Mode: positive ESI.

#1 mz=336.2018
95.0855 308 C7H11+
97.0647 999 C6H9O+
99.0440 470 C5H7O2+
101.0596 895 C5H9O2+
111.0804 338 C7H11O+
113.0596 362 C6H9O2+
115.0753 778 C6H11O2+
123.0804 605
169.0859 277 C9H13O3+ (C6H17NO4 lost)
202.0777 501
Likely formula C15H26O7 ([M+NH4]+, ion C15H30NO7+). RT = 500 s

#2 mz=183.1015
95.0855 375 C7H11+ (C3H4O3 lost)
97.9687 237
113.9636 926
123.0804 999
131.9742 216
137.0961 265
141.9586 301
154.9902 247
159.9691 201
183.1016 199 C10H15O3+ (precursor)
Likely formula C10H14O3 ([M+H]+, ion C10H15O3+). RT = 510 s

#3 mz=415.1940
97.0647 451 C6H9O+
113.0597 355 C6H9O2+
123.0416 999 C5H8NaO2+
137.0572 304 C6H10NaO2+
193.0835 317 C9H14NaO3+
197.0784 284 C8H14NaO4+
202.0777 327
209.0784 545 C9H14NaO4+
255.1203 438 C11H20NaO5+ (C7H12O4 lost)
415.1940 889 C18H32NaO9+ (precursor)
Likely formula C18H32O9 ([M+Na]+, ion C18H32NaO9+). RT = 506 s

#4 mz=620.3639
95.0855 388 C7H11+
97.0648 999 C6H9O+
99.0440 739 C5H7O2+
101.0597 394 C5H9O2+
113.0597 441 C6H9O2+
123.0804 696
125.0961 439
202.0777 419
227.1278 707 C12H19O4+
397.2222 397 C21H33O7+
Tentative composition C30H54NO12+. RT = 533 s

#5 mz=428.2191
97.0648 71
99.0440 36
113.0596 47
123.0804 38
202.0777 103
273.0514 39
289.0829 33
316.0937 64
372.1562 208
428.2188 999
Ranked ion formulas (unconfirmed): C21H35NO6P+ 0.14. Precursor loses C4H8 to 372.1562. Low-mass fragments fit 113.0596 C6H9O2+, 99.0440 C5H7O2+, 97.0648 C6H9O+. RT = 550 s

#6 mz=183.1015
95.0855 339 C7H11+ (C3H4O3 lost)
97.9687 135
109.1011 151 C8H13+ (C2H2O3 lost)
113.0597 149 C6H9O2+ (C4H6O lost)
113.9636 532
123.0804 999
137.0961 238
141.9586 151
154.9902 183
183.1016 188 C10H15O3+ (precursor)
Likely formula C10H14O3 ([M+H]+, ion C10H15O3+). RT = 556 s

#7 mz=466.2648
95.0855 348 C7H11+
97.0648 999 C6H9O+
99.0440 757 C5H7O2+
101.0597 470 C5H9O2+
109.0648 249 C7H9O+
111.0804 295 C7H11O+
113.0597 564 C6H9O2+
115.0753 332 C6H11O2+
123.0804 460
202.0777 549
Likely formula C21H36O10 ([M+NH4]+, ion C21H40NO10+). RT = 512 s

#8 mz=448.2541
95.0855 257 C7H11+
97.0647 999 C6H9O+
99.0440 667 C5H7O2+
101.0596 330 C5H9O2+
109.0647 346 C7H9O+
111.0804 276 C7H11O+
113.0596 575 C6H9O2+
115.0753 337 C6H11O2+
123.0804 388
202.0777 530
Tentative composition C21H38NO9+. This ion alone may not settle the call. RT = 521 s

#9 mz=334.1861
95.0855 253 C7H11+
97.0648 999 C6H9O+
99.0441 401 C5H7O2+
101.0597 498 C5H9O2+
109.0648 253 C7H9O+
111.0804 283 C7H11O+
113.0597 480 C6H9O2+
115.0753 432 C6H11O2+
123.0804 276
169.0860 202 C9H13O3+ (C6H15NO4 lost)
Likely formula C15H24O7 ([M+NH4]+, ion C15H28NO7+). RT = 513 s

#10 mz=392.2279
95.0855 313 C7H11+
97.0648 999 C6H9O+
99.0440 673 C5H7O2+
101.0596 482 C5H9O2+
111.0804 319 C7H11O+
113.0596 843 C6H9O2+
115.0753 394 C6H11O2+
123.0804 411
149.0233 267 C8H5O3+
202.0777 634
Likely formula C18H30O8 ([M+NH4]+, ion C18H34NO8+). RT = 531 s

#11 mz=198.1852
83.0855 26 C6H11+ (C6H13NO lost)
86.0600 124 C4H8NO+ (C8H16 lost)
95.0855 32 C7H11+ (C5H13NO lost)
97.0647 29 C6H9O+ (C6H15N lost)
121.1012 30
123.0804 34
124.0838 46
138.0994 42
140.0787 26
198.1852 999 C12H24NO+ (precursor)
Likely formula C12H23NO ([M+H]+, ion C12H24NO+). RT = 546 s

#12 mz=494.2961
71.0491 249 C4H7O+
95.0855 279 C7H11+
97.0648 999 C6H9O+
99.0440 946 C5H7O2+
101.0596 344 C5H9O2+
111.0804 300 C7H11O+
113.0597 595 C6H9O2+
115.0753 291 C6H11O2+
123.0804 498
202.0777 701
Likely formula C23H40O10 ([M+NH4]+, ion C23H44NO10+). RT = 526 s

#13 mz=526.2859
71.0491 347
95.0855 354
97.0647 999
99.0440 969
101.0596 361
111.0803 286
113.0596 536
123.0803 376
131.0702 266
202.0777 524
Ranked ion formulas (unconfirmed): C23H44NO12+ 0.78. Top candidate: [M+NH4]+ of C23H40O12. Assuming C23H44NO12+: fragment formulas: 131.0702 C6H11O3+, 113.0596 C6H9O2+, 111.0803 C7H11O+, 101.0596 C5H9O2+, 99.0440 C5H7O2+, 97.0647 C6H9O+, 95.0855 C7H11+, 71.0491 C4H7O+. RT = 534 s

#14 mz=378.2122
57.0335 361 C3H5O+
95.0855 375 C7H11+
97.0647 999 C6H9O+
99.0440 941 C5H7O2+
101.0596 493 C5H9O2+
111.0804 350 C7H11O+
113.0596 601 C6H9O2+
115.0753 435 C6H11O2+
123.0804 455
202.0777 631
Likely formula C17H28O8 ([M+NH4]+, ion C17H32NO8+). RT = 538 s.
Ranked candidates for C17H28O8 [M+NH4]+: C(OCC(COCC1CO1)(COCC1CO1)COCC1CO1)C1CO1 13% | other 87%

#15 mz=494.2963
95.0855 351 C7H11+
97.0648 999 C6H9O+
99.0440 779 C5H7O2+
99.0804 198 C6H11O+
101.0597 397 C5H9O2+
111.0804 269 C7H11O+
113.0596 524 C6H9O2+
115.0753 226 C6H11O2+
123.0804 512
202.0777 572
Likely formula C23H40O10 ([M+NH4]+, ion C23H44NO10+). RT = 553 s

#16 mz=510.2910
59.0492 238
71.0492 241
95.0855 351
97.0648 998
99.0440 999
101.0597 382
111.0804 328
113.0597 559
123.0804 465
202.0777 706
Low-mass fragments fit 113.0597 C6H9O2+, 111.0804 C7H11O+, 101.0597 C5H9O2+, 99.0440 C5H7O2+, 97.0648 C6H9O+, 95.0855 C7H11+, 71.0492 C4H7O+, 59.0492 C3H7O+. RT = 511 s

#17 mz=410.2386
59.0492 268 C3H7O+
95.0855 294 C7H11+
97.0648 999 C6H9O+
99.0440 556 C5H7O2+
101.0597 468 C5H9O2+
113.0596 492 C6H9O2+
115.0753 292 C6H11O2+
123.0804 464
131.0703 292 C6H11O3+
202.0777 797
Likely formula C18H32O9 ([M+NH4]+, ion C18H36NO9+). RT = 525 s

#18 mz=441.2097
97.0648 370 C6H9O+
113.0597 250 C6H9O2+
123.0416 999 C5H8NaO2+
123.0804 373
137.0572 384 C6H10NaO2+
181.0835 327 C8H14NaO3+
197.0784 297 C8H14NaO4+
202.0777 422
237.1097 256 C11H18NaO4+
441.2094 542 C20H34NaO9+ (precursor)
Likely formula C20H34O9 ([M+Na]+, ion C20H34NaO9+). RT = 528 s

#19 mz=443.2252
97.0648 295 C6H9O+
123.0416 999 C5H8NaO2+
123.0804 235
137.0572 293 C6H10NaO2+
181.0835 313 C8H14NaO3+
197.0784 343 C8H14NaO4+
202.0777 463
237.1097 307 C11H18NaO4+
255.1203 363 C11H20NaO5+ (C9H16O4 lost)
443.2252 879 C20H36NaO9+ (precursor)
Likely formula C20H36O9 ([M+Na]+, ion C20H36NaO9+). RT = 523 s

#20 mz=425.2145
97.0648 429 C6H9O+
99.0440 237 C5H7O2+
113.0597 298 C6H9O2+
123.0416 913 C5H8NaO2+
123.0804 493
137.0572 285 C6H10NaO2+
181.0835 451 C8H14NaO3+
202.0777 400
237.1097 346 C11H18NaO4+ (C9H16O4 lost)
425.2148 999 C20H34NaO8+ (precursor)
Tentative composition C20H34NaO8+. RT = 507 s

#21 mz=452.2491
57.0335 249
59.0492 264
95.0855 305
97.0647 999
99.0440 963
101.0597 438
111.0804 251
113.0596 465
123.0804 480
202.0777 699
Low-mass fragments fit 113.0596 C6H9O2+, 111.0804 C7H11O+, 101.0597 C5H9O2+, 99.0440 C5H7O2+, 97.0647 C6H9O+, 95.0855 C7H11+, 59.0492 C3H7O+, 57.0335 C3H5O+. RT = 516 s

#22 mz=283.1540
95.0855 350 C7H11+ (C8H12O5 lost)
97.0648 297 C6H9O+ (C9H14O4 lost)
109.1011 423 C8H13+ (C7H10O5 lost)
119.0855 251 C9H11+ (C6H12O5 lost)
121.1011 292
123.0804 999
137.0961 338
202.0777 330
247.1693 237
283.1534 247 C15H23O5+ (precursor)
Likely formula C15H22O5 ([M+H]+, ion C15H23O5+). RT = 541 s.
Ranked candidates for C15H22O5 [M+H]+: artemisinin, CC1CCC2C(C)C(=O)OC3OC4(C)CCC1C32OO4 35% | CC(C=CC1(O)C2(C)COC1(C)CC(O)C2)=CC(=O)O 9% | CC1CCC23OOC(C)(O2)C2OC3(C1)C(C)C(=O)C2C 5% | other 51%

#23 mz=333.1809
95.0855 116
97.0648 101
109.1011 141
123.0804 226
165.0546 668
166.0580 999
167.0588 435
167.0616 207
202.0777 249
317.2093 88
Ion formula C18H25N2O4+; adduct and structure open. A better scan would help confirm this. RT = 549 s

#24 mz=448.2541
95.0855 373 C7H11+
97.0648 999 C6H9O+
99.0440 672 C5H7O2+
101.0597 368 C5H9O2+
109.0648 339 C7H9O+
111.0804 334 C7H11O+
113.0597 523 C6H9O2+
115.0753 348 C6H11O2+
123.0804 496
123.1168 309
Tentative composition C21H38NO9+. This spectrum alone may not be enough to confirm it. RT = 544 s

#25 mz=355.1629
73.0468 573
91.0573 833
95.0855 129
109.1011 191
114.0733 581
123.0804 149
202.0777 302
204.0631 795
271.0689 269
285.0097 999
Ion formula C18H24N2NaO4+; adduct and structure open. This ion alone may not settle the call. Some main peaks are unassigned, so the spectrum may be mixed. RT = 548 s

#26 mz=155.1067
43.0179 246 C2H3O+ (C7H12O lost)
72.9371 245
95.0855 661 C7H11+ (C2H4O2 lost)
97.0648 281 C6H9O+ (C3H6O lost)
109.0648 229 C7H9O+ (C2H6O lost)
109.1011 613 C8H13+ (CH2O2 lost)
113.9636 999
131.9742 345
137.0961 372
155.1067 302 C9H15O2+ (precursor)
Likely formula C9H14O2 ([M+H]+, ion C9H15O2+). RT = 519 s.
Ranked candidates for C9H14O2 [M+H]+: 4-Oxo-2-nonenal, CCCCCC(=O)C=CC=O 7% | 5-pentyl-3H-furan-2-one, CCCCCC1=CCC(=O)O1 7% | 2-propan-2-ylcyclohexane-1,4-dione, CC(C)C1CC(=O)CCC1=O 3% | other 83%

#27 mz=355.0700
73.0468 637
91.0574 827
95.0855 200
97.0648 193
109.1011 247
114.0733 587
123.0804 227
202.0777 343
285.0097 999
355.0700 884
Low-mass fragments fit 109.1011 C8H13+, 97.0648 C6H9O+, 95.0855 C7H11+. RT = 542 s

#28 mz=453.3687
95.0855 133 C7H11+
97.0648 245 C6H9O+
99.0440 200 C5H7O2+
113.0597 137 C6H9O2+
123.0416 170
123.0804 218
202.0777 322
209.0784 120
210.1852 999 C13H24NO+
227.2118 341 C13H27N2O+
Tentative composition C26H49N2O4+. RT = 520 s

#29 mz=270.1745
69.0699 32 C5H9+
95.0855 37 C7H11+ (C5H13N5S lost)
97.0647 47
111.0440 31
113.0597 37
123.0804 47
158.0495 647
202.0777 165
214.1121 540 C8H16N5S+ (C4H8 lost)
270.1748 999 C12H24N5S+ (precursor)
Likely formula C12H23N5S ([M+H]+, ion C12H24N5S+). Class: Triazines. A better scan would help confirm this. RT = 529 s.
Ranked candidates for C12H23N5S [M+H]+: CSc1nc(NC(C)(C)C)nc(NC(C)(C)C)n1 41% | other 59%

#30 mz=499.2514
97.0648 294 C6H9O+
123.0416 999 C5H8NaO2+
123.0804 219
137.0573 361 C6H10NaO2+
181.0835 334 C8H14NaO3+
197.0785 309 C8H14NaO4+
202.0777 654
237.1098 304 C11H18NaO4+
255.1204 232 C11H20NaO5+
499.2517 667 C23H40NaO10+ (precursor)
Likely formula C23H40O10 ([M+Na]+, ion C23H40NaO10+). RT = 508 s

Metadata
Acquired on: Orbitrap Exploris 120
Method: positive mode, MS2, Orbitrap Exploris 120
Run type: blank
Title: DOM Interlab LCMS Study - Lab 19
